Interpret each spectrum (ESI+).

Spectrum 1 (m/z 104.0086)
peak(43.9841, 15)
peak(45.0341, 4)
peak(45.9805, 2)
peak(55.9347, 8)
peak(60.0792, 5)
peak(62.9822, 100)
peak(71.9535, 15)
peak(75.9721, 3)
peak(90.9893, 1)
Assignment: Reads as inorganic or metal-containing ion.

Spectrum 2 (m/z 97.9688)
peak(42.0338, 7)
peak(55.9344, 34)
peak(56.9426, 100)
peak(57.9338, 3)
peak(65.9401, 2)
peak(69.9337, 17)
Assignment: Reads as inorganic or metal-containing ion.

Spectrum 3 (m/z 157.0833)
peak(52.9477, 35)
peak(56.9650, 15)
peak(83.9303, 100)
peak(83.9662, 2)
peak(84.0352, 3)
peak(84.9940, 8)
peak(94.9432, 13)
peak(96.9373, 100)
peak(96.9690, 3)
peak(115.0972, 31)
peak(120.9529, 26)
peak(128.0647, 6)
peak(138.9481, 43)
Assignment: Reads as inorganic or metal-containing ion.

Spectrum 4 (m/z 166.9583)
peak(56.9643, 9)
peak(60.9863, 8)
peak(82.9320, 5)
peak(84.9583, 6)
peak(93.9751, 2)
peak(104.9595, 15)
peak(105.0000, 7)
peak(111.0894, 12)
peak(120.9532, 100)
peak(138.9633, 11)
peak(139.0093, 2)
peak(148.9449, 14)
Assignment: Reads as inorganic or metal-containing ion.

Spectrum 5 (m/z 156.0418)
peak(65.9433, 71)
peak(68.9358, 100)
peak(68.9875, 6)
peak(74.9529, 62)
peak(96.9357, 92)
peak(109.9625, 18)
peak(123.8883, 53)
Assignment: Best ion formula, uncertain: C3H11NO4P+. Some main peaks are unassigned, so the spectrum may be mixed.

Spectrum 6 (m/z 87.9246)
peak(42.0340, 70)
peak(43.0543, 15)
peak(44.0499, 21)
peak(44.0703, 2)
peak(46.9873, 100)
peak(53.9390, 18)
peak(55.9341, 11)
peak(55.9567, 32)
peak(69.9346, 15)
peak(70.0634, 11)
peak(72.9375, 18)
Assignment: Reads as inorganic or metal-containing ion.

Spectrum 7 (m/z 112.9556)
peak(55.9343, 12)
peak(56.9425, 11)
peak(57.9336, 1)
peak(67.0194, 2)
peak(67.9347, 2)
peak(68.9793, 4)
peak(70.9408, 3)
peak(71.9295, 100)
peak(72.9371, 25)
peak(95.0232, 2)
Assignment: Reads as inorganic or metal-containing ion.

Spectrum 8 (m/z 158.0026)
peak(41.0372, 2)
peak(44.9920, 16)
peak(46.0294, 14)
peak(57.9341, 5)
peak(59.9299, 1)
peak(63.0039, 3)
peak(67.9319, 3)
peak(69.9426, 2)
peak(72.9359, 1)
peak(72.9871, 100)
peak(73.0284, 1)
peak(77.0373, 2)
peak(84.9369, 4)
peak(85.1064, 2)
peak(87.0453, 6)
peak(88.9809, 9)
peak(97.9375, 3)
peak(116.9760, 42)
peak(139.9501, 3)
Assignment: Reads as inorganic or metal-containing ion.

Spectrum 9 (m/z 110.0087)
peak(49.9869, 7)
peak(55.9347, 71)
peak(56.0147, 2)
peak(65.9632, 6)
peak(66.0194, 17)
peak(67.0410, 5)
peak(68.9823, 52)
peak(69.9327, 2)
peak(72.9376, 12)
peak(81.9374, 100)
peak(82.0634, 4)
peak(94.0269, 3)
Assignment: Reads as inorganic or metal-containing ion.

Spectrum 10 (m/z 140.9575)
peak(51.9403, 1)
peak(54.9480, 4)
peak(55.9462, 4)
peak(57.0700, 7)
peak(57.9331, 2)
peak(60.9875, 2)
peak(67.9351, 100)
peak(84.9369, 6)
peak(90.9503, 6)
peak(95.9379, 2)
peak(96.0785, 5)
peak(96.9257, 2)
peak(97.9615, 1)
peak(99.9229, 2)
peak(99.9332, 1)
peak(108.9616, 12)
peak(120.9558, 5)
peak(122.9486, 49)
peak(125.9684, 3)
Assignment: Reads as inorganic or metal-containing ion.

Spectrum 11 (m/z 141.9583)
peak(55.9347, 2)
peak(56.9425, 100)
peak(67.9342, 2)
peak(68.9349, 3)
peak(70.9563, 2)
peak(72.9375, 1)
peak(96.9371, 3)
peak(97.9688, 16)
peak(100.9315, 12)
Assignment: Reads as inorganic or metal-containing ion.

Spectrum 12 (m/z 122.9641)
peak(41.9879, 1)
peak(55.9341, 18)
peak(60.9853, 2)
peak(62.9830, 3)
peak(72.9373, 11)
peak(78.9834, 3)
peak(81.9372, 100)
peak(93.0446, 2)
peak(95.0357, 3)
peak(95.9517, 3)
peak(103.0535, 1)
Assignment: Reads as inorganic or metal-containing ion.

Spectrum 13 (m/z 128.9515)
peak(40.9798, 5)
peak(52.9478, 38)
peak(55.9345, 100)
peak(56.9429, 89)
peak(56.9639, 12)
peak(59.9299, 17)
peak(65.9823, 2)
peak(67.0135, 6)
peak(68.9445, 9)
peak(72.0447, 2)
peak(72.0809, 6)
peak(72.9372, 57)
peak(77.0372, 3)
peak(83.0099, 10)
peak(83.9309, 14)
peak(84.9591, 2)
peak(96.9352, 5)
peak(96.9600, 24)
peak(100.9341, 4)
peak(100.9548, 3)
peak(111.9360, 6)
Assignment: Reads as inorganic or metal-containing ion.

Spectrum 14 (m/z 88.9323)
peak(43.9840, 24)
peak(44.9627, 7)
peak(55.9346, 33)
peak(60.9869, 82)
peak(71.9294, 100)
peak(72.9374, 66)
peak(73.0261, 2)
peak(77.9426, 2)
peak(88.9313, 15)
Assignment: Reads as inorganic or metal-containing ion.

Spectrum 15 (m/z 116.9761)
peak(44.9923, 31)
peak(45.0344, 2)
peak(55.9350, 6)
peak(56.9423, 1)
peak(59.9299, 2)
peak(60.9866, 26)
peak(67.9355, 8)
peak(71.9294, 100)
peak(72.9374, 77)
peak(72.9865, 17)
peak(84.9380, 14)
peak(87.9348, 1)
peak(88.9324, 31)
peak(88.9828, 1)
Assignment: Reads as inorganic or metal-containing ion.

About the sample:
Species: Homo sapiens
Mass spectrometer: 6545 Q-TOF LC/MS
Study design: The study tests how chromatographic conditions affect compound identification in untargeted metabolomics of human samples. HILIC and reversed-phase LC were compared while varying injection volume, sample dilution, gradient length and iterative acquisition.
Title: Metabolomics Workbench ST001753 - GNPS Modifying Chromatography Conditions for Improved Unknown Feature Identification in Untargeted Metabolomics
